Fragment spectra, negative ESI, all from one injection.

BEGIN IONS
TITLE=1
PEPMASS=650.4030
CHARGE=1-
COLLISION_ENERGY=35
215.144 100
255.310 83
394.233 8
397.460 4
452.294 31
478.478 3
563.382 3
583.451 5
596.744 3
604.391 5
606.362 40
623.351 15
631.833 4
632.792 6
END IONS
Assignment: Ion formula probably C32H61NO10P-. This scan alone may not settle the call. Some main peaks are unassigned, so the spectrum may be mixed. tR 5553 s.

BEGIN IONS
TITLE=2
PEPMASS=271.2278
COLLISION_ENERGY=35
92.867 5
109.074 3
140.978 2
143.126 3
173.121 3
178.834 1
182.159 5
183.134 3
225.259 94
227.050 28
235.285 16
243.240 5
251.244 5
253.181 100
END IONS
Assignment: Composition C16H31O3-; not identified further. This scan alone may not settle the call. Some main peaks are unassigned, so the spectrum may be mixed. tR 5603 s.

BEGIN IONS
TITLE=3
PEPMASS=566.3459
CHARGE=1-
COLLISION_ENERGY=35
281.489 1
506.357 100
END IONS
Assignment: Ion formula probably C27H53NO9P-. This scan alone may not settle the call. tR 5636 s.

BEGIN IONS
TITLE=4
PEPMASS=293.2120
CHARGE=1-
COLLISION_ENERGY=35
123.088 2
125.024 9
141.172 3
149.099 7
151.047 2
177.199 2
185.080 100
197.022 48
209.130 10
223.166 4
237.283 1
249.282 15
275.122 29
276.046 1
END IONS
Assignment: Composition C18H29O3-; not identified further. This scan alone may not settle the call. Some main peaks are unassigned, so the spectrum may be mixed. tR 5450 s.

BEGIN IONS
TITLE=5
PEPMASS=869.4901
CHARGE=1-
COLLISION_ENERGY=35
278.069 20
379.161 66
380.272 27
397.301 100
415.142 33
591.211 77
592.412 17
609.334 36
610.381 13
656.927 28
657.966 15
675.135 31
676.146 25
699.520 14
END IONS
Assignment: Ion formula probably C45H73O16-. This scan alone may not settle the call. Some main peaks are unassigned, so the spectrum may be mixed. tR 5466 s.

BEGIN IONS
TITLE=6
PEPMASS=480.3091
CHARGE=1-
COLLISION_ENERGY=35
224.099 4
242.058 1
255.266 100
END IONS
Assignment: Ion formula probably C23H47NO7P-. Another ion of the same compound would help confirm this. Some main peaks are unassigned, so the spectrum may be mixed. tR 5571 s.

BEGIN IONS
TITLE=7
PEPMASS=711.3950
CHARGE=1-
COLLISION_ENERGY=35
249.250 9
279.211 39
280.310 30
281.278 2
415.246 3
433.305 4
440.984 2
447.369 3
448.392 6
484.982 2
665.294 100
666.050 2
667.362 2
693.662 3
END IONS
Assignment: Ion formula probably C37H59O13-. This scan alone may not settle the call. Some main peaks are unassigned, so the spectrum may be mixed. tR 5498 s.

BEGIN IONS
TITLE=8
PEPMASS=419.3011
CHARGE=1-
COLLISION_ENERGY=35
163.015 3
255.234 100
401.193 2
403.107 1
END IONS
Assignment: Ion formula probably C22H43O7-. tR 5619 s.

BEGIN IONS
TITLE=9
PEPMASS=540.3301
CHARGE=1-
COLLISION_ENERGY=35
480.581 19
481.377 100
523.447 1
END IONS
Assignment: Ion formula probably C25H51NO9P-. Some main peaks are unassigned, so the spectrum may be mixed. tR 5618 s.

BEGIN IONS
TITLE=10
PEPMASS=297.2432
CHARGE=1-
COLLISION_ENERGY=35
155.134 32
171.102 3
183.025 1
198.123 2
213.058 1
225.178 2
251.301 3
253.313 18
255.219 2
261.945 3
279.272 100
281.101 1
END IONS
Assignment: Composition C18H33O3-; not identified further. This scan alone may not settle the call. Some main peaks are unassigned, so the spectrum may be mixed. tR 5531 s.

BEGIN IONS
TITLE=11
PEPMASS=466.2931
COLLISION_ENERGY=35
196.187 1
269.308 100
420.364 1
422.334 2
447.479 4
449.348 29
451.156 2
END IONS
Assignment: Tentatively the lipid LPC 14:0 (C22H46NO7P, [M-H]-). (p = 0.65). tR 5430 s.

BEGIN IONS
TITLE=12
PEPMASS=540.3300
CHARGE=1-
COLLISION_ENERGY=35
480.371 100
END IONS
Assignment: Ion formula probably C25H51NO9P-. This scan alone may not settle the call. Some main peaks are unassigned, so the spectrum may be mixed. tR 5574 s.

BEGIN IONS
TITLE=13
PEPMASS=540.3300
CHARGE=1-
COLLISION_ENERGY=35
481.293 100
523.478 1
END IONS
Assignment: Ion formula probably C25H51NO9P-. (p = 0.83). tR 5621 s.
Peak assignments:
  481.293: C23H46O8P- loss of C2H5NO

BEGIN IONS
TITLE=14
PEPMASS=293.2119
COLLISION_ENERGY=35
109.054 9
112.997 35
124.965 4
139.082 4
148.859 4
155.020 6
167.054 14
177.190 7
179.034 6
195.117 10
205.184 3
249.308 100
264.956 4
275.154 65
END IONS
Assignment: Ion formula probably C18H29O3-. This scan alone may not settle the call. Some main peaks are unassigned, so the spectrum may be mixed. tR 5406 s.

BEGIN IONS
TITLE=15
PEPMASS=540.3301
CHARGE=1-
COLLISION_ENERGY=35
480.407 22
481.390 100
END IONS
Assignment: Ion formula probably C25H51NO9P-. This scan alone may not settle the call. Some main peaks are unassigned, so the spectrum may be mixed. tR 5584 s.

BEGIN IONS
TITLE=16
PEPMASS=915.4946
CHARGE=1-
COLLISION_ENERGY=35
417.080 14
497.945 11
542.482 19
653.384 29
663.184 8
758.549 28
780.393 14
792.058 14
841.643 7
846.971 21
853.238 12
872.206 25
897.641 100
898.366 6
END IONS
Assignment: Ion formula probably C46H75O18-. Another ion of the same compound would help confirm this. Some main peaks are unassigned, so the spectrum may be mixed. tR 5453 s.

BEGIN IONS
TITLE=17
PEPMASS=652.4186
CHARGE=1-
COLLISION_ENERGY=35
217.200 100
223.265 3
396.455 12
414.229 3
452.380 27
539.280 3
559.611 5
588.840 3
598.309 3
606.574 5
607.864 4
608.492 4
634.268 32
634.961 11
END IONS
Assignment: Ion formula probably C32H63NO10P-. This scan alone may not settle the call. Some main peaks are unassigned, so the spectrum may be mixed. tR 5416 s.

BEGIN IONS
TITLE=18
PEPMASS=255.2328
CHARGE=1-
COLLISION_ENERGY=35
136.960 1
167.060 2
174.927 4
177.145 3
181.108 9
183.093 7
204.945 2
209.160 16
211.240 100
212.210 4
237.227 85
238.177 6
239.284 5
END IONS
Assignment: Ion formula probably C16H31O2-. Some main peaks are unassigned, so the spectrum may be mixed. tR 5620 s.

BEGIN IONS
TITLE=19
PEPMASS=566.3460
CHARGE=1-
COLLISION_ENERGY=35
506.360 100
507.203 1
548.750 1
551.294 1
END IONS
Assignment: Ion formula probably C27H53NO9P-. (p = 0.88). tR 5631 s.

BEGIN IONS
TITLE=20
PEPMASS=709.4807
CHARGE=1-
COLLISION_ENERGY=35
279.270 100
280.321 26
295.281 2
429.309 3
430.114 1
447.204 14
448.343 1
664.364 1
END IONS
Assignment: Candidate ion formulas, none certain: C42H65N2O7- 0.08. tR 5558 s.

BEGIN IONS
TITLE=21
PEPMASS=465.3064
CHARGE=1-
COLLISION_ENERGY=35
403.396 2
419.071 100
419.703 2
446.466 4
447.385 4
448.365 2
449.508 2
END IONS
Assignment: Ion formula probably C23H45O9-. Another ion of the same compound would help confirm this. Some main peaks are unassigned, so the spectrum may be mixed. tR 5616 s.

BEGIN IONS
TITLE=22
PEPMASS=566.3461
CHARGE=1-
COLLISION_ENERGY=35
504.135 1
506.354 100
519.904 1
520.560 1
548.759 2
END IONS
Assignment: Ion formula probably C27H53NO9P-. This scan alone may not settle the call. Some main peaks are unassigned, so the spectrum may be mixed. tR 5669 s.

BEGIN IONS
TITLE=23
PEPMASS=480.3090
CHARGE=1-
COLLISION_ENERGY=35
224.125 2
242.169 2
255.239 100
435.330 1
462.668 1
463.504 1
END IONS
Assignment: Composition C23H47NO7P-; not identified further. This scan alone may not settle the call. Some main peaks are unassigned, so the spectrum may be mixed. tR 5593 s.

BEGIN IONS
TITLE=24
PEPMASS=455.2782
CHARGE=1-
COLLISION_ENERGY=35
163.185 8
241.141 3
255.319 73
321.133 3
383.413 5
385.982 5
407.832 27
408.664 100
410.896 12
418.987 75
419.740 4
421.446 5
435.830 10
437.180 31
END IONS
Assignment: Ion formula probably C22H44ClO7-. Another ion of the same compound would help confirm this. Some main peaks are unassigned, so the spectrum may be mixed. tR 5619 s.

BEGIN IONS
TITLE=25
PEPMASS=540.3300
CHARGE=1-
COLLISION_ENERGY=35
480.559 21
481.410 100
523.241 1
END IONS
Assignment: Ion formula probably C25H51NO9P-. This scan alone may not settle the call. Some main peaks are unassigned, so the spectrum may be mixed. tR 5581 s.

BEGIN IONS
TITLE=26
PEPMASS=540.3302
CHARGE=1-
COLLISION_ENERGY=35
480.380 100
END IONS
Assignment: Ion formula probably C25H51NO9P-. This scan alone may not settle the call. Some main peaks are unassigned, so the spectrum may be mixed. tR 5644 s.

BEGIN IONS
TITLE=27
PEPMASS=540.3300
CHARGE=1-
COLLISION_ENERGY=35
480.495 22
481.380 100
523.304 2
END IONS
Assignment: Ion formula probably C25H51NO9P-. This scan alone may not settle the call. Some main peaks are unassigned, so the spectrum may be mixed. tR 5579 s.

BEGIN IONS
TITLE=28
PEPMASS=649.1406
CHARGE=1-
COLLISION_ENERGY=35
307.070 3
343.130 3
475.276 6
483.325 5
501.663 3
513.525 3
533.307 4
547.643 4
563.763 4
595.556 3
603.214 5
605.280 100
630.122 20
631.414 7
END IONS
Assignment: Ion formula probably C29H29O17-. Some main peaks are unassigned, so the spectrum may be mixed. tR 5534 s.

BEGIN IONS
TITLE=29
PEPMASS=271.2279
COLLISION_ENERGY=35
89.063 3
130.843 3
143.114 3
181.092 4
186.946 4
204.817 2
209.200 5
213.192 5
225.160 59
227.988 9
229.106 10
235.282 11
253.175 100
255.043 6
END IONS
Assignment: Ion formula probably C16H31O3-. Some main peaks are unassigned, so the spectrum may be mixed. tR 5544 s.

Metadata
Listed for the study as a whole: Petroselinum crispum, blank sample
MS platform: LTQ-FT (Thermo Fisher Scientific)
This injection: organism: Petroselinum crispum; tissue: shoot; treatment: cultivation shelf grown; cultivar: Paramount
Title: LC-MS analysis of parsley
